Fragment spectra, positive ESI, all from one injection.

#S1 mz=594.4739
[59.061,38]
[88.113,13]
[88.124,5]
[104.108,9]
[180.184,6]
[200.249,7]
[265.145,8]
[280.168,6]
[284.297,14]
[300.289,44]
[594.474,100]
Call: Low-mass fragments fit 104.108 C5H14NO+, 88.113 C5H14N+, 59.061 C2H7N2+. Possible markers: 104.108 (choline). tR 4.9 min.

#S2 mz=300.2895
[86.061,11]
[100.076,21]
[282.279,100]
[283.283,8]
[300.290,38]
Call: Tentatively the lipid SPB 18:1;O2 (C18H37NO2, [M+H]+). tR 3.7 min.
Peak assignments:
  300.290: C18H38NO2+ (precursor)
  282.279: C18H36NO+
  100.076: C5H10NO+
  86.061: C4H8NO+

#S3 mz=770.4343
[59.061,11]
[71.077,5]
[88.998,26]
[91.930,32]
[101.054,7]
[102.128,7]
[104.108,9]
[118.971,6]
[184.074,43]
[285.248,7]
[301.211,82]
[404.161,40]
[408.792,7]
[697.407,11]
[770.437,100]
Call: Low-mass fragments fit 104.108 C5H14NO+, 102.128 C6H16N+, 59.061 C2H7N2+. tR 5.3 min.

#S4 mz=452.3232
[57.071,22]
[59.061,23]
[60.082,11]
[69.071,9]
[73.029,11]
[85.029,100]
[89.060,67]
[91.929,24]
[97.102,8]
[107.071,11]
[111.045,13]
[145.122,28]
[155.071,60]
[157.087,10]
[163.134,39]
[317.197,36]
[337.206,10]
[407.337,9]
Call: Tentatively Bis[2-(2-butoxyethoxy)ethyl] hexandioate, CCCCOCCOCCOC(=O)CCCCC(=O)OCCOCCOCCCC (C22H42O8, [M+NH4]+). tR 4.4 min.
Peak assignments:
  163.134: C8H19O3+
  157.087: C8H13O3+
  155.071: C8H11O3+
  145.122: C8H17O2+
  111.045: C6H7O2+
  107.071: C4H11O3+
  97.102: C7H13+
  89.060: C4H9O2+
  85.029: C4H5O2+
  73.029: C3H5O2+
  69.071: C5H9+
  57.071: C4H9+
Structure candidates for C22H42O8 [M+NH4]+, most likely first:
  Bis[2-(2-butoxyethoxy)ethyl] hexandioate, CCCCOCCOCCOC(=O)CCCCC(=O)OCCOCCOCCCC, p=0.68
  bis[2-(2-butoxyethoxy)ethyl] 2-propylpropanedioate, CCCCOCCOCCOC(=O)C(CCC)C(=O)OCCOCCOCCCC, p=0.09
  bis[2-(2-butoxyethoxy)ethyl] 2-methylpentanedioate, CCCCOCCOCCOC(=O)CCC(C)C(=O)OCCOCCOCCCC, p=0.04
  bis[2-(2-butoxyethoxy)ethyl] 3-methylpentanedioate, CCCCOCCOCCOC(=O)CC(C)CC(=O)OCCOCCOCCCC, p=0.03
  not listed, p=0.16

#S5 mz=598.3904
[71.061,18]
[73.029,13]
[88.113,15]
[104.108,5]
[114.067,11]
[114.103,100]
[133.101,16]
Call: Composition C30H57NNaO9+; not identified further. Another ion of the same compound would help confirm this. tR 3.8 min.

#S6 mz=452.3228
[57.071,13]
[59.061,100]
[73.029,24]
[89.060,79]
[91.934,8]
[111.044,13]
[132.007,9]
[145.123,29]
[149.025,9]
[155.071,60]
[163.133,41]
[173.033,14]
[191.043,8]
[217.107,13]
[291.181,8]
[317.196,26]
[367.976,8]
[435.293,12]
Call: Composition C22H46NO8+; not identified further. tR 5.8 min.
Peak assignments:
  291.181: C14H27O6+
  217.107: C10H17O5+
  163.133: C8H19O3+
  155.071: C8H11O3+
  149.025: C8H5O3+
  145.123: C8H17O2+
  111.044: C6H7O2+
  89.060: C4H9O2+
  73.029: C3H5O2+
  57.071: C4H9+

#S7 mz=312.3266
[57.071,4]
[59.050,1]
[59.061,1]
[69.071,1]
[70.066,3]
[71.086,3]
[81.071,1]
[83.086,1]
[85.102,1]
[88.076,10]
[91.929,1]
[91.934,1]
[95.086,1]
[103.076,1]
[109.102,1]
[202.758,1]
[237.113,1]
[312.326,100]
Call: [M+H]+ of C20H41NO; a weak lead is 4-hexadecylmorpholine, CCCCCCCCCCCCCCCCN1CCOCC1 or something close to it. tR 4.9 min.
Peak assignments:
  312.326: C20H42NO+ (precursor)
  109.102: C8H13+
  95.086: C7H11+
  88.076: C4H10NO+
  85.102: C6H13+
  83.086: C6H11+
  81.071: C6H9+
  71.086: C5H11+
  70.066: C4H8N+
  69.071: C5H9+
  59.050: C3H7O+
  57.071: C4H9+
Structure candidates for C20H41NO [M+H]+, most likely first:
  4-hexadecylmorpholine, CCCCCCCCCCCCCCCCN1CCOCC1, p=0.53
  not listed, p=0.47

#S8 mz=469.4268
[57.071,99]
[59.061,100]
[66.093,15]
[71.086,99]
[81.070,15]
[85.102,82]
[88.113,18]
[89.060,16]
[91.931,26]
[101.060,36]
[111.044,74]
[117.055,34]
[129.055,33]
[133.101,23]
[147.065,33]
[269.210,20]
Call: Low-mass fragments fit 117.055 C5H9O3+, 89.060 C4H9O2+, 88.113 C5H14N+, 85.102 C6H13+, 81.070 C6H9+, 71.086 C5H11+, 59.061 C2H7N2+, 57.071 C4H9+. Possible markers: 89.060 (polyethylene glycol unit). tR 4.7 min.

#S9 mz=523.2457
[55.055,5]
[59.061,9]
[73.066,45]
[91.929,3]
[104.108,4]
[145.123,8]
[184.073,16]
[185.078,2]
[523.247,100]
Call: Low-mass fragments fit 104.108 C5H14NO+, 59.061 C2H7N2+, 55.055 C4H7+. tR 3.7 min.

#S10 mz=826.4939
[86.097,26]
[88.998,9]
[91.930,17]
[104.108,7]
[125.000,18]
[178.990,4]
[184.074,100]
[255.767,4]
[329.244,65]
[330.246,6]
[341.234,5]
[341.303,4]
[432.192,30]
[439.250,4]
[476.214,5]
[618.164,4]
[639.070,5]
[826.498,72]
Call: Low-mass fragments fit 104.108 C5H14NO+, 86.097 C5H12N+. tR 6.8 min.

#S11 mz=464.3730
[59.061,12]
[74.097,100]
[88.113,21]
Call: Tentative composition C28H50NO4+. A better scan would help confirm this. tR 5.7 min.
Peak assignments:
  88.113: C5H14N+
  74.097: C4H12N+

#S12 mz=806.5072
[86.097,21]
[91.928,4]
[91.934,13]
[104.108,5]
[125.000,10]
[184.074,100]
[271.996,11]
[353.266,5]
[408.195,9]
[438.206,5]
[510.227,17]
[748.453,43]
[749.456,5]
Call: Low-mass fragments fit 104.108 C5H14NO+, 86.097 C5H12N+. tR 5.3 min.

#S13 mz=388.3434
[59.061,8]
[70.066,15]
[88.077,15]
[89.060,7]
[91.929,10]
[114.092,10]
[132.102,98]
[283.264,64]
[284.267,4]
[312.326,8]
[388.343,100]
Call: [M+H]+ of C22H45NO4; a weak lead is 2-[bis(2-hydroxyethyl)amino]ethyl hexadecanoate, CCCCCCCCCCCCCCCC(=O)OCCN(CCO)CCO or something close to it. tR 4.6 min.
Peak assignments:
  388.343: C22H46NO4+ (precursor)
  312.326: C20H42NO+
  283.264: C18H35O2+
  132.102: C6H14NO2+
  114.092: C6H12NO+
  88.077: C4H10NO+
  70.066: C4H8N+
Structure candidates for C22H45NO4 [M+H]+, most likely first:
  2-[bis(2-hydroxyethyl)amino]ethyl hexadecanoate, CCCCCCCCCCCCCCCC(=O)OCCN(CCO)CCO, p=0.54
  not listed, p=0.46

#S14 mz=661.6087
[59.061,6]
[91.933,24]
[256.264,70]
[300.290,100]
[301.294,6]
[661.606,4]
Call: Tentative formulas, best first: C38H81N2O6+ (72% of fragment height). Low-mass fragments fit 59.061 C2H7N2+. tR 5.7 min.

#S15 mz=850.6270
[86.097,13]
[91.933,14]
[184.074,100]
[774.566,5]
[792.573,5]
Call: Tentative composition C49H89NO8P+. A better scan would help confirm this. tR 5.7 min.
Peak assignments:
  86.097: C5H12N+

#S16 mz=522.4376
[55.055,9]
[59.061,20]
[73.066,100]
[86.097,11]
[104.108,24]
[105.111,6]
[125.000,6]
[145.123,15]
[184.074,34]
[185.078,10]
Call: Low-mass fragments fit 104.108 C5H14NO+, 86.097 C5H12N+, 59.061 C2H7N2+, 55.055 C4H7+. Possible markers: 104.108 (choline). tR 3.7 min.

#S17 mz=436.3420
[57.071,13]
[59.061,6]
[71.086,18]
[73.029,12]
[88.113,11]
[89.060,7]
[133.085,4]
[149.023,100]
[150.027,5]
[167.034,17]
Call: Ion C26H46NO4+, likely [M+NH4]+ of C26H42O4; structure open. Class: Benzene and substituted derivatives. tR 5.8 min.
Peak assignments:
  167.034: C8H7O4+
  149.023: C8H5O3+
  73.029: C3H5O2+
  71.086: C5H11+
  57.071: C4H9+
Structure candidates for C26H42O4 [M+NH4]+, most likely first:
  Dinonyl phthalate, CCCCCCCCCOC(=O)c1ccccc1C(=O)OCCCCCCCCC, p=0.11
  Octyl decyl phthalate, CCCCCCCCCCOC(=O)c1ccccc1C(=O)OCCCCCCCC, p=0.05
  1-O-heptyl 2-O-undecyl benzene-1,2-dicarboxylate, CCCCCCCCCCCOC(=O)c1ccccc1C(=O)OCCCCCCC, p=0.04
  bis(2-ethylheptyl) benzene-1,2-dicarboxylate, CCCCCC(CC)COC(=O)c1ccccc1C(=O)OCC(CC)CCCCC, p=0.03
  not listed, p=0.77

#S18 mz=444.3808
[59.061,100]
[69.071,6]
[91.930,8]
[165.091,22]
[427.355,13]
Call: Tentative formulas, best first: C24H50N3O4+ (85% of fragment height). If right, neutral C24H49N3O4, [M+H]+. If C24H50N3O4+: fragments: 427.355 C24H47N2O4+, 165.091 C10H13O2+, 69.071 C5H9+, 59.061 C2H7N2+. Mass differences fit NH3 to 427.355. tR 4.7 min.

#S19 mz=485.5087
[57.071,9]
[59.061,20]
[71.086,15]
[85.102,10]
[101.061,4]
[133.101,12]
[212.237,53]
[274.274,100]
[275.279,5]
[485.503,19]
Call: Low-mass fragments fit 85.102 C6H13+, 71.086 C5H11+, 59.061 C2H7N2+, 57.071 C4H9+. tR 5.1 min.

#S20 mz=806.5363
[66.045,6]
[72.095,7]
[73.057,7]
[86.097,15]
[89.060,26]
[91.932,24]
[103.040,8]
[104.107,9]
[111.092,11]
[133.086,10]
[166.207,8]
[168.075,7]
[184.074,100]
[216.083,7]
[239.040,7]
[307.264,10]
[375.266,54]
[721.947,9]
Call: Low-mass fragments fit 111.092 C6H11N2+, 104.107 C5H14NO+, 103.040 C4H7O3+, 89.060 C4H9O2+, 86.097 C5H12N+. Possible markers: 89.060 (polyethylene glycol unit). tR 4.3 min.

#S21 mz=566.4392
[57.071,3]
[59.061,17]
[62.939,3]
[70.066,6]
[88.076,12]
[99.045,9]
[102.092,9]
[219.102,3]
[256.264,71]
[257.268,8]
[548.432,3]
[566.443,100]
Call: Tentative composition C34H56N5O2+. Another ion of the same compound would help confirm this. tR 4.2 min.
Peak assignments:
  566.443: C34H56N5O2+ (precursor)
  548.432: C34H54N5O+
  256.264: C16H34NO+
  102.092: C5H12NO+
  99.045: C5H7O2+
  88.076: C4H10NO+
  70.066: C4H8N+
  59.061: C2H7N2+
  57.071: C4H9+

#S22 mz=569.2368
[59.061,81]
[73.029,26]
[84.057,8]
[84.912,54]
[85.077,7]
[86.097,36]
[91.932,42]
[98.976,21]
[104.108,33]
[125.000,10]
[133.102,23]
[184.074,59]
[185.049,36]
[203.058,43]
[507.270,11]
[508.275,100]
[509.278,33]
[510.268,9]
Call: Low-mass fragments fit 133.102 C10H13+, 104.108 C5H14NO+, 86.097 C5H12N+, 85.077 C4H9N2+, 73.029 C3H5O2+, 59.061 C2H7N2+. Possible markers: 104.108 (choline). tR 3.8 min.

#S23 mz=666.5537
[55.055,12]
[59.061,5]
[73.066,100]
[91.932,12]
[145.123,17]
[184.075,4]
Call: Tentative formulas, best first: C36H76NO9+ (71% of fragment height). Low-mass fragments fit 59.061 C2H7N2+, 55.055 C4H7+. tR 4.5 min.

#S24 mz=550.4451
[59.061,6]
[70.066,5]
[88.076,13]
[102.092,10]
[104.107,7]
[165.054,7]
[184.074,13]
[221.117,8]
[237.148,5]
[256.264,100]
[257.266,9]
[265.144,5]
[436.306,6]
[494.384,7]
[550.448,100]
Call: Tentative formulas, best first: C33H60NO5+ (88% of fragment height). If C33H60NO5+: fragment formulas: 494.384 C29H52NO5+, 436.306 C25H42NO5+, 265.144 C15H21O4+, 256.264 C16H34NO+, 237.148 C14H21O3+, 221.117 C13H17O3+, 165.054 C9H9O3+. tR 5.1 min.

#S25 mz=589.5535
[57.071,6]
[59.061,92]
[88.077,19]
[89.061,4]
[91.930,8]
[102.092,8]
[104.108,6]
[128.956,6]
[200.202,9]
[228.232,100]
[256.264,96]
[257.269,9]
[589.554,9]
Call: Tentative formulas, best first: C34H73N2O5+ (79% of fragment height). Low-mass fragments fit 104.108 C5H14NO+, 88.077 C4H10NO+, 59.061 C2H7N2+, 57.071 C4H9+. tR 4.6 min.

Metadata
Organism or sample type: Homo sapiens
Instrument: Q-Exactive
Preparation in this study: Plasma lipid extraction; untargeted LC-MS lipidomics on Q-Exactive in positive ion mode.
Clinical group: early-stage lung cancer
Method: positive mode LC-MS, Q-Exactive
Material: plasma
Project: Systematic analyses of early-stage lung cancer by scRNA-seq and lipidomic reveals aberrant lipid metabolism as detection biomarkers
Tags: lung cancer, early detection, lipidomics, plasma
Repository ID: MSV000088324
